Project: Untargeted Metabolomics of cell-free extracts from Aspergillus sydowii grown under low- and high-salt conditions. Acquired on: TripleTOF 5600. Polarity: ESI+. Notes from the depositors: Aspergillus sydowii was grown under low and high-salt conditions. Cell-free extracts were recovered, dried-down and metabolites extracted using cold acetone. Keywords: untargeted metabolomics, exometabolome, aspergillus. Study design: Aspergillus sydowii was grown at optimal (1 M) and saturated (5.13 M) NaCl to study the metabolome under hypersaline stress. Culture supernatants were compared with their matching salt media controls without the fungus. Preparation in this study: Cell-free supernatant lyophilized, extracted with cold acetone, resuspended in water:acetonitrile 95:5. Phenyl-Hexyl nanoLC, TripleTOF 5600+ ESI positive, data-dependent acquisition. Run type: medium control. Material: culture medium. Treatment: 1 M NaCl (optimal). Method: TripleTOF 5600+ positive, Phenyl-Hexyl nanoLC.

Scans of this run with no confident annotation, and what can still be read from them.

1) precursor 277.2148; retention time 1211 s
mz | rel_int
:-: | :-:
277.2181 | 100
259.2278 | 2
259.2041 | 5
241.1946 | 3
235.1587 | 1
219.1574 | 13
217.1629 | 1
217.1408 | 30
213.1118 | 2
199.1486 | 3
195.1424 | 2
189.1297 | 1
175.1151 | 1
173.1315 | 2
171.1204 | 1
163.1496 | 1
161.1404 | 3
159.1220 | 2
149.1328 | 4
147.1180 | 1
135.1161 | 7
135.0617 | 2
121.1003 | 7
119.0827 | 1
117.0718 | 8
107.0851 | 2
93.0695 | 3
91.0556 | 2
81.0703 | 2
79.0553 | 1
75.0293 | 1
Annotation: Precursor loses H2O to 259.2041, 2 H2O to 241.1946. Formula: undetermined. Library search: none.

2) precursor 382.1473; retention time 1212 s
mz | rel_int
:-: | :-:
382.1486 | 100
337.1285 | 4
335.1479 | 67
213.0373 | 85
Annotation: Best ion formula, uncertain: C16H25NNaO8+.
Annotated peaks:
382.1486 C16H25NNaO8+ precursor
337.1285 C15H22NaO7+ loss of CH3NO

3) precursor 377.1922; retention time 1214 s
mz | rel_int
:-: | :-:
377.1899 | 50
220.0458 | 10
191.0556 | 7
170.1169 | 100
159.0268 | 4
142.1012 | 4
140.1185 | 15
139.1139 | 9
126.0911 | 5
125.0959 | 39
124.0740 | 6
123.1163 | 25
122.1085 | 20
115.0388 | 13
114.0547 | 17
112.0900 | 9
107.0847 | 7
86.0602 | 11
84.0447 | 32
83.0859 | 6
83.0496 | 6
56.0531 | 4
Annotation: Small ions: 86.0602 C4H8NO+, 83.0859 C6H11+. Candidate ion formulas, none certain: C16H29N2O8+, score 0.12. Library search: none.

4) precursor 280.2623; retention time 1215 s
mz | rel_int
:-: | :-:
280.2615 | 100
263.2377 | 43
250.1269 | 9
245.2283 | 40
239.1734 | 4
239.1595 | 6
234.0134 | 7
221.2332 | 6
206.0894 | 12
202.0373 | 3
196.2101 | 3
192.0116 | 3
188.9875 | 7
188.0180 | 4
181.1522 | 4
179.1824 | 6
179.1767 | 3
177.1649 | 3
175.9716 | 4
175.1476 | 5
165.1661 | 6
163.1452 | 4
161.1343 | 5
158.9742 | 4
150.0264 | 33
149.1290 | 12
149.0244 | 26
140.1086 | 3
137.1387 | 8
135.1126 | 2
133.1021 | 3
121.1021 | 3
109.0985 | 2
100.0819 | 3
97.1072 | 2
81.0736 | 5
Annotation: Best ion formula, uncertain: C18H34NO+.

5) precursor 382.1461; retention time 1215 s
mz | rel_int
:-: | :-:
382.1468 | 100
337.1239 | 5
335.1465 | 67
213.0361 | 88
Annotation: Best ion formula, uncertain: C16H25NNaO8+.
Annotated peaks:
382.1468 C16H25NNaO8+ precursor
337.1239 C15H22NaO7+ loss of CH3NO
213.0361 C7H10NaO6+

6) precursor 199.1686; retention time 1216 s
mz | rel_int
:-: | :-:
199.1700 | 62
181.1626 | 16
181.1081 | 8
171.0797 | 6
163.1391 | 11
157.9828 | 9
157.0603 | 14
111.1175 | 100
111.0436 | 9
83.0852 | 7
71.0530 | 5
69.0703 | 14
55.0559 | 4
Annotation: Ion formula C12H23O2+; adduct and structure open. This scan alone may not settle the call.
Annotated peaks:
199.1700 C12H23O2+ precursor
111.1175 C8H15+ loss of C4H8O2
83.0852 C6H11+
69.0703 C5H9+
55.0559 C4H7+

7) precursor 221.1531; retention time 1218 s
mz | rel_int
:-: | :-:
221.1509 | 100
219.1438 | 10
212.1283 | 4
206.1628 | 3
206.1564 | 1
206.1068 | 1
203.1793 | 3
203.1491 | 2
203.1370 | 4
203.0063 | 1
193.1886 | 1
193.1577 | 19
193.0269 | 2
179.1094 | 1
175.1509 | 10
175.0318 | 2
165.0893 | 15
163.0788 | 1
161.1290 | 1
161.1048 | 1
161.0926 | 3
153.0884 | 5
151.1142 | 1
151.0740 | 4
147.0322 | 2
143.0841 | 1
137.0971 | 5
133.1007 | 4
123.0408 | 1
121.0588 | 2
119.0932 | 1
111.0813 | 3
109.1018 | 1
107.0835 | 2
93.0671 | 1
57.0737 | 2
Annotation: Ion C14H21O2+, likely [M+H]+ of C14H20O2; structure open. This scan alone may not settle the call.
Annotated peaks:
193.1577 C13H21O+ loss of CO
165.0893 C10H13O2+ loss of C4H8
151.0740 C9H11O2+ loss of C5H10
143.0841 C11H11+ loss of C3H10O2
137.0971 C9H13O+ loss of C5H8O
133.1007 C10H13+ loss of C4H8O2
111.0813 C7H11O+
109.1018 C8H13+
Chance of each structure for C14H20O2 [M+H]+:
2,6-Di-tert-butyl-1,4-benzoquinone, CC(C)(C)C1=CC(=O)C=C(C(C)(C)C)C1=O, p=0.09
3,5-Di-tert-butyl-o-benzoquinone, CC(C)(C)C1=CC(=O)C(=O)C(C(C)(C)C)=C1, p=0.07
2,3,5-trimethyl-6-pentylcyclohexa-2,5-diene-1,4-dione, CCCCCC1=C(C)C(=O)C(C)=C(C)C1=O, p=0.04
CC1(C)CCCC2(C)C(=O)C(C=O)=CCC12, p=0.04
CCCCC=C1OC(=O)C2=C1CCC(C)C2, p=0.03
not listed, p=0.73

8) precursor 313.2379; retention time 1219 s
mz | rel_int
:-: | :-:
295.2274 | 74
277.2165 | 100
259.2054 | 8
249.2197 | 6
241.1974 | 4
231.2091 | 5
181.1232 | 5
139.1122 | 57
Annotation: Best ion formula, uncertain: C18H33O4+. This scan alone may not settle the call.
Annotated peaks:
295.2274 C18H31O3+ loss of H2O
277.2165 C18H29O2+ loss of 2 H2O
259.2054 C18H27O+ loss of 3 H2O
249.2197 C17H29O+ loss of CH2O2 + H2O
241.1974 C18H25+ loss of H8O4
231.2091 C17H27+ loss of CH6O4
181.1232 C11H17O2+
139.1122 C9H15O+

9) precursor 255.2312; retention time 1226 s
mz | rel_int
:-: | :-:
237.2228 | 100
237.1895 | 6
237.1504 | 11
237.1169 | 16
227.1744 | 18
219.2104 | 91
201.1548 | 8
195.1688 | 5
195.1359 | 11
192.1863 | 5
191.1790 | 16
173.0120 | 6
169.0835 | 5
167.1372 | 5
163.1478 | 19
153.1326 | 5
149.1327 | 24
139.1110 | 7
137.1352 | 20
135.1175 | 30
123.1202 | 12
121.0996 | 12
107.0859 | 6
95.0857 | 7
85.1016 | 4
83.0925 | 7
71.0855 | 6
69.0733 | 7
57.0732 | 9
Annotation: Ion C16H31O2+, likely [M+H]+ of C16H30O2; structure open.
Annotated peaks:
237.2228 C16H29O+ loss of H2O
219.2104 C16H27+ loss of 2 H2O
191.1790 C14H23+ loss of C2H8O2
139.1110 C9H15O+
135.1175 C10H15+
121.0996 C9H13+
107.0859 C8H11+
95.0857 C7H11+
85.1016 C6H13+
71.0855 C5H11+

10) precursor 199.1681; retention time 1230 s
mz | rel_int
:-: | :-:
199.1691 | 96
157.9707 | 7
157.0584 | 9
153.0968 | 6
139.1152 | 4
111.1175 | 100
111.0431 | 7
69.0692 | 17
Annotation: Ion formula C12H23O2+; adduct and structure open. This scan alone may not settle the call.
Annotated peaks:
199.1691 C12H23O2+ precursor
111.1175 C8H15+ loss of C4H8O2
69.0692 C5H9+

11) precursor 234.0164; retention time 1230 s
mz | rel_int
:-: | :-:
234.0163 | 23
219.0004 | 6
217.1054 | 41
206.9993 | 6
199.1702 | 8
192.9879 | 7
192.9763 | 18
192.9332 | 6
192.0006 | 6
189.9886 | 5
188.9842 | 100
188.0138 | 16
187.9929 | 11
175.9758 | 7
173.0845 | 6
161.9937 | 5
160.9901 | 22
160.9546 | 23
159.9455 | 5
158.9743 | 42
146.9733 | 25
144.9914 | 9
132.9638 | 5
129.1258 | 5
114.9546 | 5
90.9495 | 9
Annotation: Likely inorganic or metal-containing ion.

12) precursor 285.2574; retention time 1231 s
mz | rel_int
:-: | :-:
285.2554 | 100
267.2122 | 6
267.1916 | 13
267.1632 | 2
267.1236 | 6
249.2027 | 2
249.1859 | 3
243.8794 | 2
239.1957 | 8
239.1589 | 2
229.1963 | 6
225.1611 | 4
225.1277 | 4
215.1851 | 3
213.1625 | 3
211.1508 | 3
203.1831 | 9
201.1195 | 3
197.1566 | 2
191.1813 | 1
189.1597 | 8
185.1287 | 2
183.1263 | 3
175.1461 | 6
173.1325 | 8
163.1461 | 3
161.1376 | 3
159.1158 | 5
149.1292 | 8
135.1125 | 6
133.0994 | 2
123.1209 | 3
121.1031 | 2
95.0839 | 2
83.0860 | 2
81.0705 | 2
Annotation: Best ion formula, uncertain: C21H33+.

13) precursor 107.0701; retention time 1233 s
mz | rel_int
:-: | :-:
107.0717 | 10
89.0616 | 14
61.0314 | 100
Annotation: Ion C4H11O3+, likely [M+H]+ of C4H10O3; structure open. Some main peaks are unassigned, so the spectrum may be mixed.

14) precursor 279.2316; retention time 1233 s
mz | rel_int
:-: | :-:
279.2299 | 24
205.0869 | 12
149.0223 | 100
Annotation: Best ion formula, uncertain: C18H31O2+. This ion alone may not settle the call. Some main peaks are unassigned, so the spectrum may be mixed.

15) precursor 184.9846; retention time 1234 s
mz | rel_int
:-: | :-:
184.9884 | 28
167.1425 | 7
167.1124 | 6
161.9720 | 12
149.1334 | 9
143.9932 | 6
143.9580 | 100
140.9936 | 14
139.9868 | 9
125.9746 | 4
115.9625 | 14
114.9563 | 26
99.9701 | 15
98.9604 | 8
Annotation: Likely inorganic or metal-containing ion.

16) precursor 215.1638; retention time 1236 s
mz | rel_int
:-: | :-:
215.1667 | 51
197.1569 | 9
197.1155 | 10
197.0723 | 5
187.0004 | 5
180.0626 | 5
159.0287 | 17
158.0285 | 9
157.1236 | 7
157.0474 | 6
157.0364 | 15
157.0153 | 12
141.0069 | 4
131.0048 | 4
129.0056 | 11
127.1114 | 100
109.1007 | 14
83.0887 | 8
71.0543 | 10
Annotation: Best ion formula, uncertain: C12H23O3+.
Annotated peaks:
215.1667 C12H23O3+ precursor
157.1236 C9H17O2+ loss of C3H6O
127.1114 C8H15O+ loss of C4H8O2
109.1007 C8H13+
